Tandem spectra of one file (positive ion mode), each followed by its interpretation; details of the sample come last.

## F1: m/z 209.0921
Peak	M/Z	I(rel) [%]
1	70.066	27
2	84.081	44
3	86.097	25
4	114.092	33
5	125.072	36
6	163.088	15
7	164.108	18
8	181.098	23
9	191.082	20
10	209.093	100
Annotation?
Likely formula C10H12N2O3 ([M+H]+, ion C10H13N2O3+). CE 30.
Peaks:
70.066 = C4H8N+
84.081 = C5H10N+
125.072 = C6H9N2O+ (loss of C4H4O2)
163.088 = C9H11N2O+ (loss of CH2O2)
181.098 = C9H13N2O2+ (loss of CO)
191.082 = C10H11N2O2+ (loss of H2O)
209.093 = precursor

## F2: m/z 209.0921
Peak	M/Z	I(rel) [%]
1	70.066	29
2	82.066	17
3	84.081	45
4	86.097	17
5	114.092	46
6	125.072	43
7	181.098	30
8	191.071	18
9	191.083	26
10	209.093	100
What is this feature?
Best ion formula, uncertain: C10H13N2O3+. CE 30.
Peaks:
70.066 = C4H8N+
82.066 = C5H8N+
84.081 = C5H10N+
125.072 = C6H9N2O+ (loss of C4H4O2)
181.098 = C9H13N2O2+ (loss of CO)
191.083 = C10H11N2O2+ (loss of H2O)
209.093 = precursor

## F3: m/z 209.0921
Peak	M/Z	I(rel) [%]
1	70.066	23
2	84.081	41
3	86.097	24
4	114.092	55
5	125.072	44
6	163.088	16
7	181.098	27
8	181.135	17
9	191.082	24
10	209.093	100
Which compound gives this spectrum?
Likely formula C10H12N2O3 ([M+H]+, ion C10H13N2O3+). CE 30.
Peaks:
70.066 = C4H8N+
84.081 = C5H10N+
125.072 = C6H9N2O+ (loss of C4H4O2)
163.088 = C9H11N2O+ (loss of CH2O2)
181.098 = C9H13N2O2+ (loss of CO)
191.082 = C10H11N2O2+ (loss of H2O)
209.093 = precursor

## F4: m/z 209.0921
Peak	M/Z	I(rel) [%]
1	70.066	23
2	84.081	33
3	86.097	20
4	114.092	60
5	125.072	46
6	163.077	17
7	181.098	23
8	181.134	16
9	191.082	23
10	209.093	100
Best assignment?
Likely formula C10H12N2O3 ([M+H]+, ion C10H13N2O3+). CE 30.
Peaks:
70.066 = C4H8N+
84.081 = C5H10N+
125.072 = C6H9N2O+ (loss of C4H4O2)
181.098 = C9H13N2O2+ (loss of CO)
191.082 = C10H11N2O2+ (loss of H2O)
209.093 = precursor

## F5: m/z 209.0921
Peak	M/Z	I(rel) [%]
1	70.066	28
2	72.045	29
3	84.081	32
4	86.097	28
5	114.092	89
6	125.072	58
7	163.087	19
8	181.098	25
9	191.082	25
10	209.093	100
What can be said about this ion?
Likely formula C10H12N2O3 ([M+H]+, ion C10H13N2O3+). CE 30.
Peaks:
70.066 = C4H8N+
72.045 = C3H6NO+
84.081 = C5H10N+
125.072 = C6H9N2O+ (loss of C4H4O2)
163.087 = C9H11N2O+ (loss of CH2O2)
181.098 = C9H13N2O2+ (loss of CO)
191.082 = C10H11N2O2+ (loss of H2O)
209.093 = precursor

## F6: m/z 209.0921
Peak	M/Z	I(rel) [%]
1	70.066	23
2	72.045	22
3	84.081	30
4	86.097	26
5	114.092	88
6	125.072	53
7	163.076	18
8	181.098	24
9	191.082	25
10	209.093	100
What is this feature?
Likely formula C10H12N2O3 ([M+H]+, ion C10H13N2O3+). CE 30.
Peaks:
70.066 = C4H8N+
72.045 = C3H6NO+
84.081 = C5H10N+
125.072 = C6H9N2O+ (loss of C4H4O2)
181.098 = C9H13N2O2+ (loss of CO)
191.082 = C10H11N2O2+ (loss of H2O)
209.093 = precursor

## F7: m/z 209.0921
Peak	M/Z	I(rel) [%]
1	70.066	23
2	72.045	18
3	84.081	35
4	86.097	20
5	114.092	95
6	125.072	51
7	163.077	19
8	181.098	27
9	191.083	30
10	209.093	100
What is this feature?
Likely formula C10H12N2O3 ([M+H]+, ion C10H13N2O3+). CE 30.
Peaks:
70.066 = C4H8N+
72.045 = C3H6NO+
84.081 = C5H10N+
125.072 = C6H9N2O+ (loss of C4H4O2)
181.098 = C9H13N2O2+ (loss of CO)
191.083 = C10H11N2O2+ (loss of H2O)
209.093 = precursor

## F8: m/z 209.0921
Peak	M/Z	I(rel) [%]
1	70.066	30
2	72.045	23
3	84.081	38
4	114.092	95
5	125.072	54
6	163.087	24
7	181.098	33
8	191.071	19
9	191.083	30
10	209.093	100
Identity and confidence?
Likely formula C10H12N2O3 ([M+H]+, ion C10H13N2O3+). CE 30.
Peaks:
70.066 = C4H8N+
72.045 = C3H6NO+
84.081 = C5H10N+
125.072 = C6H9N2O+ (loss of C4H4O2)
163.087 = C9H11N2O+ (loss of CH2O2)
181.098 = C9H13N2O2+ (loss of CO)
191.083 = C10H11N2O2+ (loss of H2O)
209.093 = precursor

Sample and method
Acquired on: Thermo Orbitrap Exploris 480
Preparation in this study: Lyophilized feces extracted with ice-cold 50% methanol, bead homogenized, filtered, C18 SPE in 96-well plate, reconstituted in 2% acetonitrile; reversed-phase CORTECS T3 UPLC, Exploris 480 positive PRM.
Run details: material: feces; extract: 50% methanol, C18 solid phase extraction; clinical group: ME/CFS patient; sample source: Fecal sample; condition: MECFS
Project: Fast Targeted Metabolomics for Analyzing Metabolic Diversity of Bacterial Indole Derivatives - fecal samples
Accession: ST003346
